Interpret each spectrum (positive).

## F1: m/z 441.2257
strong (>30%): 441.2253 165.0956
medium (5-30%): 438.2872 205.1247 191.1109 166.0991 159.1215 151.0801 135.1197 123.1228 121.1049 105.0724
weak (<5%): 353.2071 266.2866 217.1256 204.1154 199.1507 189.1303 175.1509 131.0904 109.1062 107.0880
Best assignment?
Ion formula C24H34NaO6+; adduct and structure open. A better scan would help confirm this. Retention time: 417 s.

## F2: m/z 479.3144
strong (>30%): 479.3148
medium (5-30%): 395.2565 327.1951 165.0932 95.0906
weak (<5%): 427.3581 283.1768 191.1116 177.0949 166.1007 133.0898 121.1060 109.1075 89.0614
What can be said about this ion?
Best ion formula, uncertain: C29H44NaO4+. A better scan would help confirm this. Confidence 0.69. Retention time: 457 s.
Annotated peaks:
m/z 479.3148 C29H44NaO4+ precursor
m/z 395.2565 C24H36NaO3+ (loss of C5H8O)
m/z 165.0932 C10H13O2+
Candidates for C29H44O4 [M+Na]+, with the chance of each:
Callystatin A, CCC(C=CC1CC=CC(=O)O1)=CC(C)CC=CC(C)=CC(C)C(=O)C(C)C(O)C(C)CC: 26%
COc1cc(C)c(OC)c(CC=C(C)CCC=C(C)CCCC(C)C(=O)CC2OC2(C)C)c1: 4%
other: 70%

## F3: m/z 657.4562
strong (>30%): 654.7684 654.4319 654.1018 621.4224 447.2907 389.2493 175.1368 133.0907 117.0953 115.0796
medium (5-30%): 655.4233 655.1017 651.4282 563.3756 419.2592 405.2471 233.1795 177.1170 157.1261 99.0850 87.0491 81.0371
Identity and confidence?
Best ion formula, uncertain: C34H66NaO10+. The call may need more than this one scan. Much of the strong signal is not assigned to this ion. Retention time: 571 s.

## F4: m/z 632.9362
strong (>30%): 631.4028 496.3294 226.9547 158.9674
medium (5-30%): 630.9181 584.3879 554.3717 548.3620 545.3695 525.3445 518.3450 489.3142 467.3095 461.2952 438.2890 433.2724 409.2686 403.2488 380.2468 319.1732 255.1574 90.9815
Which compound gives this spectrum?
Likely inorganic or metal-containing ion. A better scan would help confirm this. Confidence 0.76. Retention time: 714 s.

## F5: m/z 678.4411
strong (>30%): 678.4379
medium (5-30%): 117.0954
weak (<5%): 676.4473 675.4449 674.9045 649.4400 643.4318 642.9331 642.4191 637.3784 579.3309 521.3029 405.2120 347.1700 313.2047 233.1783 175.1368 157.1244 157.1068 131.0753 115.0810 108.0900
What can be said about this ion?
Losses from the precursor: 2 H2O to 642.4191. Formula: undetermined. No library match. Retention time: 473 s.

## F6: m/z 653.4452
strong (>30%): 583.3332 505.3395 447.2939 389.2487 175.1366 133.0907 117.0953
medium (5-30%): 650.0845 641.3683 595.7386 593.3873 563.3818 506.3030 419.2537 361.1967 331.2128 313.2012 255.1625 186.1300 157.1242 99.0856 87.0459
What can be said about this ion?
Formula: undetermined. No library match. Retention time: 525 s.

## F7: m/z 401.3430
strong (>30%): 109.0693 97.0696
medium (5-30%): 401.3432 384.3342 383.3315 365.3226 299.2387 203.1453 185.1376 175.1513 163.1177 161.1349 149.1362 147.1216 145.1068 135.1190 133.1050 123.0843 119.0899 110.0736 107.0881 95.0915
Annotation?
Likely formula C27H44O2 ([M+H]+, ion C27H45O2+). Much of the strong signal is not assigned to this ion. Retention time: 489 s.

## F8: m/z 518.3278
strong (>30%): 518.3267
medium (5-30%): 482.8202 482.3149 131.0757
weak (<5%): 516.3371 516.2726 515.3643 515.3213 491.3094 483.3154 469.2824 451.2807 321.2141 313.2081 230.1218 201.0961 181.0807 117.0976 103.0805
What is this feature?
Best ion formula, uncertain: C26H49NO7P+. A better scan would help confirm this. Retention time: 421 s.

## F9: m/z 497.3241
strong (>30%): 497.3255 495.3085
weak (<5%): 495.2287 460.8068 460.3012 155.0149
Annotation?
Best ion formula, uncertain: C29H46NaO5+. A better scan would help confirm this. Retention time: 427 s.

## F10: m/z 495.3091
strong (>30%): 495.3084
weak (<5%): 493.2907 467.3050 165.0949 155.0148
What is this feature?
Best ion formula, uncertain: C26H43N2O7+. A better scan would help confirm this. Retention time: 433 s.

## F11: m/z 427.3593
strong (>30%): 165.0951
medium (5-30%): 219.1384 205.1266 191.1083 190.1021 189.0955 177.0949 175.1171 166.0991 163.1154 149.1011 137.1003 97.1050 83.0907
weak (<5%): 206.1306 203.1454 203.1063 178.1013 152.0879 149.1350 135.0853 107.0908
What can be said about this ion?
Best ion formula, uncertain: C29H47O2+. A better scan would help confirm this. Much of the strong signal is not assigned to this ion. Retention time: 495 s.

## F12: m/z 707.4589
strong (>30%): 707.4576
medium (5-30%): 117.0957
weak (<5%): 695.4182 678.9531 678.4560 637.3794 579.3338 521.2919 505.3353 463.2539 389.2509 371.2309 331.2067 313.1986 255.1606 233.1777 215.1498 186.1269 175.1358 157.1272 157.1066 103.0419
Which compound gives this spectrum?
Best ion formula, uncertain: C34H68NaO13+. A better scan would help confirm this. Retention time: 488 s.

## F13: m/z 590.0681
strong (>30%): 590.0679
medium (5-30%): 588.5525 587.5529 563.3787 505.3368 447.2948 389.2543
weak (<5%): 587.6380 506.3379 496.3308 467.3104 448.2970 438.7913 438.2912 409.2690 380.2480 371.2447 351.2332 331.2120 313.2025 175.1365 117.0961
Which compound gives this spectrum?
Likely inorganic or metal-containing ion. A better scan would help confirm this. Confidence 0.78. Retention time: 602 s.

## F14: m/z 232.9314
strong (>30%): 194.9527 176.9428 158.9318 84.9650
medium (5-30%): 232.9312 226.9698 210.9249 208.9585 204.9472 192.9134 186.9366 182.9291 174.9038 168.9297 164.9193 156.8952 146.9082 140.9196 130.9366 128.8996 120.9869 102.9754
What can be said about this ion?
Likely inorganic or metal-containing ion. Confidence 0.80. Retention time: 749 s.

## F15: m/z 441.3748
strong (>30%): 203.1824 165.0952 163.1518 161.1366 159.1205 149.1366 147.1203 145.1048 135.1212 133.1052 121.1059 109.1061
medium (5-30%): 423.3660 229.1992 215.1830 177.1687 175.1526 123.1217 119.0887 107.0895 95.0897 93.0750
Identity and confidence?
Ion formula C30H49O2+; adduct and structure open. A better scan would help confirm this. Much of the strong signal is not assigned to this ion. Retention time: 455 s.

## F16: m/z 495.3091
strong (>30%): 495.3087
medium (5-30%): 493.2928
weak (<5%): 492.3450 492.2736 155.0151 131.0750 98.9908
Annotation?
Best ion formula, uncertain: C24H48O8P+. A better scan would help confirm this. Retention time: 442 s.

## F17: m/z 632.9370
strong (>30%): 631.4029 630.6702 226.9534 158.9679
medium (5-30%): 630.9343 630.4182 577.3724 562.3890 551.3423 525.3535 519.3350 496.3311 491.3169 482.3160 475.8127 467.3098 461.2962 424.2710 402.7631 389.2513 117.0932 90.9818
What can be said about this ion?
Likely inorganic or metal-containing ion. A better scan would help confirm this. Confidence 0.73. Retention time: 709 s.

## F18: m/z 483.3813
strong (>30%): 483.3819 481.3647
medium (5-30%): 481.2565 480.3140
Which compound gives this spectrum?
Best ion formula, uncertain: C30H52NaO3+. A better scan would help confirm this. Retention time: 490 s.

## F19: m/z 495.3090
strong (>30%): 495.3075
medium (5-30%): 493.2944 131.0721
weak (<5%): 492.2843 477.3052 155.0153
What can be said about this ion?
Best ion formula, uncertain: C24H48O8P+. A better scan would help confirm this. Retention time: 441 s.

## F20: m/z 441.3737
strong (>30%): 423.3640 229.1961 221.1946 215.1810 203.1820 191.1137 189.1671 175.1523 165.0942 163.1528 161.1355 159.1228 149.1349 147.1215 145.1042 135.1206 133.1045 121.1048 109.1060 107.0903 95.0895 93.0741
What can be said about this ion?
Ion formula C30H49O2+; adduct and structure open. A better scan would help confirm this. Much of the strong signal is not assigned to this ion. Retention time: 453 s.

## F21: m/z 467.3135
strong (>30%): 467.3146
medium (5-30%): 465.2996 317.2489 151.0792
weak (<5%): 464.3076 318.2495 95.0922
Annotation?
Best ion formula, uncertain: C28H44NaO4+. A better scan would help confirm this. Retention time: 434 s.

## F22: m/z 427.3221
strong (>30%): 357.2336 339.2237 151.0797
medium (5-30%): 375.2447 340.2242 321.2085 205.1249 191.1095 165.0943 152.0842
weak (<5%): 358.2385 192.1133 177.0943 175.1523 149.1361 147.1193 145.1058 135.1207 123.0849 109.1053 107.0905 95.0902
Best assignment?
Likely formula C28H42O3 ([M+H]+, ion C28H43O3+). Much of the strong signal is not assigned to this ion. Retention time: 435 s.

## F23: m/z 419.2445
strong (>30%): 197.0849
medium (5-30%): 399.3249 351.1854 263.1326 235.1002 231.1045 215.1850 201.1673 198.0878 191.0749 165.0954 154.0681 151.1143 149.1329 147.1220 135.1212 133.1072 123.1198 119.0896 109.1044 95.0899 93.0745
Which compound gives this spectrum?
Best ion formula, uncertain: C24H35O6+. A better scan would help confirm this. Much of the strong signal is not assigned to this ion. Retention time: 418 s.

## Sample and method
Sample origin: Mus musculus
MS platform: impact
Health: healthy
Treatment: uninfected control
Time: day 7 post-infection
Material: feces
Latitude and longitude as deposited: 32.84 N, 117.26 W
Method: LC-MS C18 positive ESI, maXis Impact
Infection phase: post
Extract: 50% methanol
Tags: Chagas, fecal, Trypanosoma cruzi
